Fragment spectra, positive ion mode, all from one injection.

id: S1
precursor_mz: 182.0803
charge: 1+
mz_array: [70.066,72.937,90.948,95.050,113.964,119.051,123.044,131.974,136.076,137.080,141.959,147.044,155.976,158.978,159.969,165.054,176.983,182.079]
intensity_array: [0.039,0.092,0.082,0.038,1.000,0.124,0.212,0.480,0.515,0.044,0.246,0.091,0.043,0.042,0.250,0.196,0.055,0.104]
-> Composition C9H12NO3+; not identified further. Much of the strong signal is not assigned to this ion. tR 31 s.

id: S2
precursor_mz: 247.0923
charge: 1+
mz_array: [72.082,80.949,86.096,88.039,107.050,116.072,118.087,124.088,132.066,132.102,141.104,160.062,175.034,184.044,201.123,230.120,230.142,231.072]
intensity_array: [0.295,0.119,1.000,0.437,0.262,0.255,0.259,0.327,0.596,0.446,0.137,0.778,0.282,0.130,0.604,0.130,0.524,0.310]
assignment: ["C4H10N+",null,"C5H12N+","C3H6NO2+",null,"C5H10NO2+","C5H12NO2+",null,"C5H10NO3+","C6H14NO2+",null,null,"C5H7N2O5+",null,null,null,null,null]
-> C9H15N2O6+; most likely C9H14N2O6 as [M+H]+. No structure assigned. tR 32 s.

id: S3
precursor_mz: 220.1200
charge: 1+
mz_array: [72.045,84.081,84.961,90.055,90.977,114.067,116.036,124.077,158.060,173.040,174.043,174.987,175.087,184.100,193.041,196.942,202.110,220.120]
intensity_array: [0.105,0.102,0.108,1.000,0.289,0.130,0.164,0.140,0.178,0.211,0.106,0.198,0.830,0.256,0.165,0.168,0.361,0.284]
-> Neutral losses: H2O to 202.110, 2 H2O to 184.100. By mass alone: 84.081 C5H10N+, 72.045 C3H6NO+. Formula: undetermined. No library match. tR 32 s.

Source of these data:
Species: Homo sapiens
Acquired on: Q Exactive
Preparation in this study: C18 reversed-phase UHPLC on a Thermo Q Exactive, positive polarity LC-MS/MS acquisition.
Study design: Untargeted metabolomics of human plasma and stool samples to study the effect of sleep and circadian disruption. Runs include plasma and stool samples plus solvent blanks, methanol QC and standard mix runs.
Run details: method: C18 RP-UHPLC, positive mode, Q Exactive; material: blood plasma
Project: ONR HumanStudy
